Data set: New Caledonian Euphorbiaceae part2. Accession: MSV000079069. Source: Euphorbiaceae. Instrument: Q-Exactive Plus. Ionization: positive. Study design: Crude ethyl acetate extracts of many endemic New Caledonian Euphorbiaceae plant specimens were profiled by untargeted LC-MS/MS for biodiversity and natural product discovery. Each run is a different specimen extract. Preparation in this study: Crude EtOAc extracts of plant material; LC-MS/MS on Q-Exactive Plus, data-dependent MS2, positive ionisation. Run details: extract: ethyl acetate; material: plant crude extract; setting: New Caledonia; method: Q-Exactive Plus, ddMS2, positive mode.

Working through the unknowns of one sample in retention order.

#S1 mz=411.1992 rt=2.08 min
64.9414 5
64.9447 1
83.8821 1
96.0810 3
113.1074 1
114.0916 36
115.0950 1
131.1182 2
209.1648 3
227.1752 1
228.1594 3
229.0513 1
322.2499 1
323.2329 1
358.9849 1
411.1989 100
By mass alone: 114.0916 C6H12NO+, 96.0810 C6H10N+.

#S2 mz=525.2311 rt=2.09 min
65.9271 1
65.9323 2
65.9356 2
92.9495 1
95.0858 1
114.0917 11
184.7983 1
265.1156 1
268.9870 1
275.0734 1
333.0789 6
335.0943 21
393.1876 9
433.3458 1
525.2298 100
By mass alone: 114.0917 C6H12NO+, 95.0858 C7H11+.

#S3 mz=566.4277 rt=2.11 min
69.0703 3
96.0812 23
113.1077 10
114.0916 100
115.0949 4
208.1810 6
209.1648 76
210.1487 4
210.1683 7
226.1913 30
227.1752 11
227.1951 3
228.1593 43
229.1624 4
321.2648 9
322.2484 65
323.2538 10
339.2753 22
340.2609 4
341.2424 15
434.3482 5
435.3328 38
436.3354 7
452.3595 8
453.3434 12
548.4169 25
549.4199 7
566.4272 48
By mass alone: 114.0916 C6H12NO+, 113.1077 C6H13N2+, 96.0812 C6H10N+.

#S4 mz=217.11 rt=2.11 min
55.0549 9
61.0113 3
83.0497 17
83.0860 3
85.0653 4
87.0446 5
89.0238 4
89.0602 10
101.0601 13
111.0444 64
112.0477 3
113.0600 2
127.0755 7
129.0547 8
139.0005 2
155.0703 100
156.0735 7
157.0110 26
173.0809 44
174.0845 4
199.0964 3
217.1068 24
By mass alone: 83.0497 C5H7O+.

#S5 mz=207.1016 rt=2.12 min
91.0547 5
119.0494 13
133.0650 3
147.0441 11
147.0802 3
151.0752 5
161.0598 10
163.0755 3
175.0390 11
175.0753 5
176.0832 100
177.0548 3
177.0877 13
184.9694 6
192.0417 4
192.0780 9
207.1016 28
By mass alone: 91.0547 C7H7+.

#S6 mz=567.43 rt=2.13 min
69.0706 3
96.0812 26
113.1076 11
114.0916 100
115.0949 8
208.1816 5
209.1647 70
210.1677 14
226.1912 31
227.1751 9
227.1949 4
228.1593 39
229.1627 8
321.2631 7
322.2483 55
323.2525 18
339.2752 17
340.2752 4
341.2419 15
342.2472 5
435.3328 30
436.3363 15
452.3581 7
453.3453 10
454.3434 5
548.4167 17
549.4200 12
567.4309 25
By mass alone: 114.0916 C6H12NO+, 113.1076 C6H13N2+, 96.0812 C6H10N+.

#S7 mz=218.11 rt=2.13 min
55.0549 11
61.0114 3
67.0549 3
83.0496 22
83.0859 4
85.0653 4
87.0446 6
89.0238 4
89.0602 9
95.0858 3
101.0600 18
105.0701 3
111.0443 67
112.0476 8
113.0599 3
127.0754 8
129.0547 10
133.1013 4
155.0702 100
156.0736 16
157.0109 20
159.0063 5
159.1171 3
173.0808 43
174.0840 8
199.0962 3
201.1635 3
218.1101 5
Tentatively Lactone G (AA-DEG), O=C1CCCCC(=O)OCCOCCO1 (C10H16O5, [M+H]+). The selected precursor is its M+1 isotope peak.

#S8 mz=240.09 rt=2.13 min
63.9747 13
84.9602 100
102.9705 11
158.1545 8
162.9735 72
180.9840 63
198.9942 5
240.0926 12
Reads as inorganic or metal-containing ion.

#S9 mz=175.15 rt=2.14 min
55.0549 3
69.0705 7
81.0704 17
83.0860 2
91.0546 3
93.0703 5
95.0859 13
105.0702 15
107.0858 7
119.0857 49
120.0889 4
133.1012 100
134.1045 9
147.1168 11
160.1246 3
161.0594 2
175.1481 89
By mass alone: 147.1168 C11H15+, 119.0857 C9H11+, 107.0858 C8H11+, 105.0702 C8H9+, 95.0859 C7H11+, 81.0704 C6H9+, 69.0705 C5H9+.

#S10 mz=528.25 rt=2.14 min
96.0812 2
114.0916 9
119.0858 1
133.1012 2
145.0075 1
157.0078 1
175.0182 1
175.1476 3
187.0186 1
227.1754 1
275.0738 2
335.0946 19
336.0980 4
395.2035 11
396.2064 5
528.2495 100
By mass alone: 119.0858 C9H11+, 114.0916 C6H12NO+, 96.0812 C6H10N+.

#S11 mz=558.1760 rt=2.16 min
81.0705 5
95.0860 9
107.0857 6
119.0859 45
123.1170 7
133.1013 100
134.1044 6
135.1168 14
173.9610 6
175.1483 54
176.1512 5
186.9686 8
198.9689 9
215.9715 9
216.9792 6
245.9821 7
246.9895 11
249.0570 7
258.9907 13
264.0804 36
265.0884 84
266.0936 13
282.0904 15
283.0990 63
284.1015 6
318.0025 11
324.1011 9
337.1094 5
By mass alone: 123.1170 C9H15+, 119.0859 C9H11+, 107.0857 C8H11+, 95.0860 C7H11+.

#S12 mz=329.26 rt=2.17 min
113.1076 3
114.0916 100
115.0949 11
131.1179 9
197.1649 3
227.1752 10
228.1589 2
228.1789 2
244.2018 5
By mass alone: 131.1179 C6H15N2O+, 114.0916 C6H12NO+.

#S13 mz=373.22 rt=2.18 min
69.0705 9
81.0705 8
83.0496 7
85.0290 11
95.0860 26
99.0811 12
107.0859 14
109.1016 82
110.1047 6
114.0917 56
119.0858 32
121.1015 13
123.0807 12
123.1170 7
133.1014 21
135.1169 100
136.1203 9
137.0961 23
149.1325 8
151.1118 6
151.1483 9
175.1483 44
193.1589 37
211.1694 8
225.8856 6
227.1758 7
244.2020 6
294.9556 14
By mass alone: 151.1483 C11H19+, 151.1118 C10H15O+, 149.1325 C11H17+, 137.0961 C9H13O+, 123.1170 C9H15+, 123.0807 C8H11O+, 119.0858 C9H11+, 114.0917 C6H12NO+, 109.1016 C8H13+, 107.0859 C8H11+, 99.0811 C6H11O+, 95.0860 C7H11+, 85.0290 C4H5O2+, 83.0496 C5H7O+, 81.0705 C6H9+, 69.0705 C5H9+.

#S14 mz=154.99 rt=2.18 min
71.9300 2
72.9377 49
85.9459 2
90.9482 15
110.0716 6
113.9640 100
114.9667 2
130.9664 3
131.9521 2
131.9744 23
Reads as inorganic or metal-containing ion.

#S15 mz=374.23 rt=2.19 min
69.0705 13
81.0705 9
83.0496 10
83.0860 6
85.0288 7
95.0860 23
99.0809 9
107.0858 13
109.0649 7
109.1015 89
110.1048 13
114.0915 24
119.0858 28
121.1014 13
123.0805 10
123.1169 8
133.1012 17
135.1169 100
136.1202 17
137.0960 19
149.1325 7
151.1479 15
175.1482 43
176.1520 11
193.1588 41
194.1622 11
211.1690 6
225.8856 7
By mass alone: 151.1479 C11H19+, 149.1325 C11H17+, 137.0960 C9H13O+, 123.1169 C9H15+, 123.0805 C8H11O+, 119.0858 C9H11+, 114.0915 C6H12NO+, 109.1015 C8H13+, 109.0649 C7H9O+, 107.0858 C8H11+, 99.0809 C6H11O+, 95.0860 C7H11+, 85.0288 C4H5O2+, 83.0860 C6H11+, 83.0496 C5H7O+, 81.0705 C6H9+, 69.0705 C5H9+.

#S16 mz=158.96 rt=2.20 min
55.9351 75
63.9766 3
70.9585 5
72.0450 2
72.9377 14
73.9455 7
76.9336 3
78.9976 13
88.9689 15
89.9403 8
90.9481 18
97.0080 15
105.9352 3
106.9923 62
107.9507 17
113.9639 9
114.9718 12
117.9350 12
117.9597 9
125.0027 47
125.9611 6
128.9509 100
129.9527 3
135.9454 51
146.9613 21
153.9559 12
Reads as inorganic or metal-containing ion.

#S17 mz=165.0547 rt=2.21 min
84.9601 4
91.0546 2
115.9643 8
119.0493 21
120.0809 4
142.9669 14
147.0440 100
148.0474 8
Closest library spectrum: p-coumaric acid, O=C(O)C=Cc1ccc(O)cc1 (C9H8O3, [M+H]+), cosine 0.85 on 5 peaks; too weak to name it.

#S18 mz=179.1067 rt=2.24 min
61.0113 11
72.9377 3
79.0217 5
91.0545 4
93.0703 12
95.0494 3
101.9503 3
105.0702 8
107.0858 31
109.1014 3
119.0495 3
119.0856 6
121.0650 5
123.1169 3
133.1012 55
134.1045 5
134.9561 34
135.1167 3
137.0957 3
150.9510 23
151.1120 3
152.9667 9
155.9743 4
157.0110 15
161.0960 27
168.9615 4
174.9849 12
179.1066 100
By mass alone: 151.1120 C10H15O+, 123.1169 C9H15+, 121.0650 C8H9O+, 119.0856 C9H11+, 109.1014 C8H13+, 107.0858 C8H11+, 105.0702 C8H9+, 95.0494 C6H7O+, 93.0703 C7H9+, 91.0545 C7H7+.

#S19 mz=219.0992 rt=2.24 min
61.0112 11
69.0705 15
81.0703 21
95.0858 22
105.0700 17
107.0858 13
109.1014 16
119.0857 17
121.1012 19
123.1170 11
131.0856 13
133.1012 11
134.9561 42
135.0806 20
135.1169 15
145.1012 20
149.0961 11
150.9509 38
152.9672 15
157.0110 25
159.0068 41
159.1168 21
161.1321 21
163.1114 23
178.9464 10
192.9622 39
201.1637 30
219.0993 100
By mass alone: 149.0961 C10H13O+, 135.0806 C9H11O+, 123.1170 C9H15+, 119.0857 C9H11+, 109.1014 C8H13+, 107.0858 C8H11+, 105.0700 C8H9+, 95.0858 C7H11+, 81.0703 C6H9+, 69.0705 C5H9+.
